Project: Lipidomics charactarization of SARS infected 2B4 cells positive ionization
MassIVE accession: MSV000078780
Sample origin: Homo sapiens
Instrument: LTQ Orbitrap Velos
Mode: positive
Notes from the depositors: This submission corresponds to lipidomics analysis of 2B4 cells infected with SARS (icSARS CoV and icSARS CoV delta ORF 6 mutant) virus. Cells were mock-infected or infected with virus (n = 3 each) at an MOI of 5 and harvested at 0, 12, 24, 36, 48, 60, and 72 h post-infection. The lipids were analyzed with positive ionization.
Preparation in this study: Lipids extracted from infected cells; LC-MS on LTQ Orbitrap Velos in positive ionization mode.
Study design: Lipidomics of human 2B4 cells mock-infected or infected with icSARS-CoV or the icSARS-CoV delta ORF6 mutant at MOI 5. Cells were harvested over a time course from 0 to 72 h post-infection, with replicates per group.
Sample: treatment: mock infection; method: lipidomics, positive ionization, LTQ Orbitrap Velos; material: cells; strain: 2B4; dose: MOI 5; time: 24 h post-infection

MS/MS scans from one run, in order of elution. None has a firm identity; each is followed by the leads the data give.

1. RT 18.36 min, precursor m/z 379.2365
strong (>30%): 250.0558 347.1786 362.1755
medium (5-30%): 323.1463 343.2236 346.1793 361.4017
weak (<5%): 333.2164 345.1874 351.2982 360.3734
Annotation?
Best ion formula, uncertain: C24H31N2O2+. This scan alone may not settle the call. Much of the strong signal is not assigned to this ion.

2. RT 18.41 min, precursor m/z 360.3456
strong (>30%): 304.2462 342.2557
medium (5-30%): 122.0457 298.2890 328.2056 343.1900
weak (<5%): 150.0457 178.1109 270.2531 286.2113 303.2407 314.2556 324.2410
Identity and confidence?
Best ion formula, uncertain: C21H46NO3+. This scan alone may not settle the call. Much of the strong signal is not assigned to this ion.

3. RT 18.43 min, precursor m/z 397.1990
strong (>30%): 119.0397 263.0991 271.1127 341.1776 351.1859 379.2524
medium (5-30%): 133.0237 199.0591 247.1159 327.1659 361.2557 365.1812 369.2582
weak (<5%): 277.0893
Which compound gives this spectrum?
Ion formula C24H29O5+; adduct and structure open. This scan alone may not settle the call. Much of the strong signal is not assigned to this ion.

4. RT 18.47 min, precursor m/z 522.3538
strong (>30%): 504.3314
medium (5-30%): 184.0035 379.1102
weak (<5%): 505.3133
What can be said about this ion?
Ion formula C26H53NO7P+; adduct and structure open. This scan alone may not settle the call. Much of the strong signal is not assigned to this ion.

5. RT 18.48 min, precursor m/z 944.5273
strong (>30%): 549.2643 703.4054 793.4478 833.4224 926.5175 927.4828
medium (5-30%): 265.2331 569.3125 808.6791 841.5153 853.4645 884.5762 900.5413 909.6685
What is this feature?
Losses from the precursor: H2O to 926.5175, CO2 to 900.5413, C3H9NO2 to 853.4645. Formula: undetermined. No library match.

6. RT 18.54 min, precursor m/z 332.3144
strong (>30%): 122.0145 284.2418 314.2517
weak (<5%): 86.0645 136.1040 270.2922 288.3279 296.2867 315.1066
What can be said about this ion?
Ion formula C19H42NO3+; adduct and structure open. This scan alone may not settle the call.

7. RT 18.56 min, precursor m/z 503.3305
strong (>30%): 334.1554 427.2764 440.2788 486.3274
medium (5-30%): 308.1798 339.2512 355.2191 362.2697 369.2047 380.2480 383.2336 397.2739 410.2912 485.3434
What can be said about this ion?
Best ion formula, uncertain: C28H48NaO6+. This scan alone may not settle the call. Much of the strong signal is not assigned to this ion.

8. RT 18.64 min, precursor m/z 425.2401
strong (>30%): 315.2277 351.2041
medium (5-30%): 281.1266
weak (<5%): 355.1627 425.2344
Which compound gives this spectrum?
Ranked ion formulas (unconfirmed): C25H33N2O4+ (95% of fragment height). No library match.

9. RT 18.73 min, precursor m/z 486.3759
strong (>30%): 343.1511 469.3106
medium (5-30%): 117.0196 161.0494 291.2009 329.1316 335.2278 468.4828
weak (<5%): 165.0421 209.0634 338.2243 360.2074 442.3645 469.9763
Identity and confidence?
Best ion formula, uncertain: C27H52NO6+. This scan alone may not settle the call. Much of the strong signal is not assigned to this ion.

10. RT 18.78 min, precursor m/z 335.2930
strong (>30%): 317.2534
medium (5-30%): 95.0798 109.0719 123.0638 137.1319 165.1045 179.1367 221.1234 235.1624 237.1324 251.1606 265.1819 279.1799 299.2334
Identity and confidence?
Ion formula C22H39O2+; adduct and structure open. This scan alone may not settle the call. Much of the strong signal is not assigned to this ion.

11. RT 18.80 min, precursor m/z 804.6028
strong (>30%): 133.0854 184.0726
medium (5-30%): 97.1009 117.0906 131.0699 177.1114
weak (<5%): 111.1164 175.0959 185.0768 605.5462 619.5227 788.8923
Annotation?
Small ions: 133.0854 C6H13O3+, 131.0699 C6H11O3+, 117.0906 C6H13O2+, 97.1009 C7H13+. Formula: undetermined. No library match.

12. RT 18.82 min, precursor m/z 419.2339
strong (>30%): 135.0799 [C9H11O+] 251.0459 [C12H12O4P+] 307.1080 [C16H20O4P+] 363.1701 [C20H28O4P+] 373.2691 419.2320 [C24H36O4P+ precursor]
medium (5-30%): 233.1499 249.1475 270.2783 303.2281 327.2281 345.2388 349.2339 381.1956
What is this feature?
C24H36O4P+; most likely C24H35O4P as [M+H]+. No structure assigned. Confidence 0.77.

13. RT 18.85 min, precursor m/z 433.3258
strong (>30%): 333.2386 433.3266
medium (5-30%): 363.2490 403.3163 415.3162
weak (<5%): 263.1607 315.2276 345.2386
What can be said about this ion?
Losses from the precursor: CH2O to 403.3163. Ranked ion formulas (unconfirmed): C22H45N2O6+ (91% of fragment height); C25H46NaO4+ (100% of fragment height). Top candidate: [M+H]+ of C22H44N2O6. Assuming C22H45N2O6+: fragments: 415.3162 C22H43N2O5+, 403.3163 C21H43N2O5+, 363.2490 C17H35N2O6+, 333.2386 C16H33N2O5+. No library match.

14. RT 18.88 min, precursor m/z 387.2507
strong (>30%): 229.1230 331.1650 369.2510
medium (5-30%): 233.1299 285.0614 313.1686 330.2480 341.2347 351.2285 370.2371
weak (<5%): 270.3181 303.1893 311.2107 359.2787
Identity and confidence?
Best ion formula, uncertain: C24H35O4+. This scan alone may not settle the call. Much of the strong signal is not assigned to this ion.

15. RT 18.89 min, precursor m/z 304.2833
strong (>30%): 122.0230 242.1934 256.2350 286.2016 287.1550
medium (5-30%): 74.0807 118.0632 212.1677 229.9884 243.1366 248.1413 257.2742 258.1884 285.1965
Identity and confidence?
Ion formula C17H38NO3+; adduct and structure open. This scan alone may not settle the call. Much of the strong signal is not assigned to this ion.

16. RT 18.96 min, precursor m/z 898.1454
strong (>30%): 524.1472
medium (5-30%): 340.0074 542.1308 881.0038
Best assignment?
Best ion formula, uncertain: C26H43N7O20P3S+. Confidence 0.51.
Possible structures for C26H42N7O20P3S [M+H]+ (probability): citramalyl-CoA, CC(O)(CC(=O)SCCNC(=O)CCNC(=O)C(O)C(C)(C)COP(=O)(O)OP(=O)(O)OCC1OC(n2cnc3c(N)ncnc32)C(O)C1OP(=O)(O)O)C(=O)O 0.18; 2-hydroxyglutaryl-CoA, CC(C)(COP(=O)(O)OP(=O)(O)OCC1OC(n2cnc3c(N)ncnc32)C(O)C1OP(=O)(O)O)C(O)C(=O)NCCC(=O)NCCSC(=O)C(O)CCC(=O)O 0.07; CC(C)(COP(=O)(O)OP(=O)(O)OCC1OC(n2cnc3c(N)ncnc32)C(O)C1OP(=O)(O)O)C(O)C(=O)NCCC(=O)NCCSC(=O)CC(O)CC(=O)O 0.07; 2-hydroxy-3-methylbutanedioyl-CoA, CC(C(=O)SCCNC(=O)CCNC(=O)C(O)C(C)(C)COP(=O)(O)OP(=O)(O)OCC1OC(n2cnc3c(N)ncnc32)C(O)C1OP(=O)(O)O)C(O)C(=O)O 0.04; other 0.64

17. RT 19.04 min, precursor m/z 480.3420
strong (>30%): 104.1067 [C5H14NO+] 480.3429 [C24H51NO6P+ precursor]
medium (5-30%): 181.0252 [C5H10O5P+] 184.0726 [C5H15NO4P+] 240.0986 [C8H19NO5P+] 339.2881 [C21H39O3+]
weak (<5%): 97.1009 124.9993 [C2H6O4P+] 265.2522 308.2933
What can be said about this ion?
C24H51NO6P+; most likely C24H50NO6P as [M+H]+. No structure assigned. Confidence 0.93.

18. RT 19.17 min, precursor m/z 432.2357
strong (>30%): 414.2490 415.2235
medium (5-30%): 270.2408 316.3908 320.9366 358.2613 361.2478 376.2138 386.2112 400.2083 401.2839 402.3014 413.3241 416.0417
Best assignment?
Best ion formula, uncertain: C24H34NO6+. This scan alone may not settle the call. Much of the strong signal is not assigned to this ion.

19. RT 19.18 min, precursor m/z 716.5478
strong (>30%): 133.0853 [C6H13O3+]
medium (5-30%): 97.1009 [C7H13+] 117.0904 [C6H13O2+] 177.1112 [C8H17O4+] 184.0724 [C9H12O4+•]
weak (<5%): 111.1165 [C8H15+] 131.0697 [C6H11O3+] 135.1004
What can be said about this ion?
Tentatively CCCCCCCCCCCCCCOCCOCCOCCOCCOCCOCCOCCOCCOCCOCCOCCO or a related isomer (C36H74O12, [M+NH4]+). Confidence 0.52.
Possible structures for C36H74O12 [M+NH4]+ (probability): CCCCCCCCCCCCCCOCCOCCOCCOCCOCCOCCOCCOCCOCCOCCOCCO 0.52; other 0.48

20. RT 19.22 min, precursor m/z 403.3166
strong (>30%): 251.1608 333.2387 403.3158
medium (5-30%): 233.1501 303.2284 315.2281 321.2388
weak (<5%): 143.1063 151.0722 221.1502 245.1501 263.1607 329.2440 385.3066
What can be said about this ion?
Small ions: 143.1063 C8H15O2+. Ranked ion formulas (unconfirmed): C24H44NaO3+ (89% of fragment height). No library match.

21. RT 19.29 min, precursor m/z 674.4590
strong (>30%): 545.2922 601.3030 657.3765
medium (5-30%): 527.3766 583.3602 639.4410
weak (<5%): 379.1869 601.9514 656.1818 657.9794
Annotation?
Best ion formula, uncertain: C39H64NO8+. This scan alone may not settle the call. Much of the strong signal is not assigned to this ion.

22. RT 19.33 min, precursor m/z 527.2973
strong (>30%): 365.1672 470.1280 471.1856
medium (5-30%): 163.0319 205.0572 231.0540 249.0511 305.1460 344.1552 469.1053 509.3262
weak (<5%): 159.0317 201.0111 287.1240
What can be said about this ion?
Best ion formula, uncertain: C31H43O7+. This scan alone may not settle the call. Much of the strong signal is not assigned to this ion.

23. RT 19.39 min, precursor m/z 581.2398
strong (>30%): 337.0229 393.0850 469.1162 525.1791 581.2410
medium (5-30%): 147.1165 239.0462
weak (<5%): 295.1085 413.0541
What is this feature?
Losses from the precursor: C4H8 to 525.1791. Small ions: 147.1165 C11H15+. Ranked ion formulas (unconfirmed): C29H43O8P2+ (100% of fragment height); C23H42NaO15+ (100% of fragment height). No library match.

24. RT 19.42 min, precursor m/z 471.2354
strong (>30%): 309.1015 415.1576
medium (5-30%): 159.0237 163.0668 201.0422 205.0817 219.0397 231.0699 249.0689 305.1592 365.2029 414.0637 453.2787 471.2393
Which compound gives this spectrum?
Ion formula C27H35O7+; adduct and structure open. This scan alone may not settle the call. Much of the strong signal is not assigned to this ion.

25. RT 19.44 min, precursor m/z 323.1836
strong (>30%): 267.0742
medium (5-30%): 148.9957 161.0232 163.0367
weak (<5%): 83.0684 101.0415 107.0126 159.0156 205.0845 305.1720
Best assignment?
Best ion formula, uncertain: C18H27O5+. This scan alone may not settle the call. Much of the strong signal is not assigned to this ion.

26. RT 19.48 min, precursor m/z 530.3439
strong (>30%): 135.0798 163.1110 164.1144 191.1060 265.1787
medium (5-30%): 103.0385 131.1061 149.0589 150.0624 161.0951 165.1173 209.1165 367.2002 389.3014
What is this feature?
Small ions: 163.1110 C11H15O+, 135.0798 C9H11O+, 131.1061 C7H15O2+, 103.0385 C4H7O3+. Formula: undetermined. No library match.

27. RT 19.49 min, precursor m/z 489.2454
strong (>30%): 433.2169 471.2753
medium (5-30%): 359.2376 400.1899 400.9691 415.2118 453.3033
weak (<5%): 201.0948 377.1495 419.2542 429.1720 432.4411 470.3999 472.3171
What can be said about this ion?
Best ion formula, uncertain: C27H37O8+. Another ion of the same compound would help confirm this. Much of the strong signal is not assigned to this ion.

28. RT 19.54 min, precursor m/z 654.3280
strong (>30%): 581.2399 [C29H43O8P2+]
medium (5-30%): 142.1656 145.0706 253.8407 273.3101 316.3112 333.9409 409.3153 520.5632 525.1785 [C25H35O8P2+] 612.1464 637.3011 [C33H51O8P2+]
weak (<5%): 127.9436 467.3020 [C23H49O5P2+]
What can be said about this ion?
Best ion formula, uncertain: C33H54NO8P2+. Confidence 0.58.
Possible structures for C33H50O8P2 [M+NH4]+ (probability): CC(C)(C)c1ccc(OP2(=O)OCC3(CO2)COP(=O)(Oc2ccc(C(C)(C)C)cc2C(C)(C)C)OC3)c(C(C)(C)C)c1 0.33; other 0.67

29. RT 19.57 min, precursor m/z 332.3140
strong (>30%): 332.3144 [C19H42NO3+ precursor]
medium (5-30%): 122.0807 [C4H12NO3+] 284.2937 [C18H38NO+]
weak (<5%): 118.0858 [C5H12NO2+] 314.3042 [C19H40NO2+]
Which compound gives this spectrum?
Best ion formula, uncertain: C19H42NO3+. Confidence 0.62.
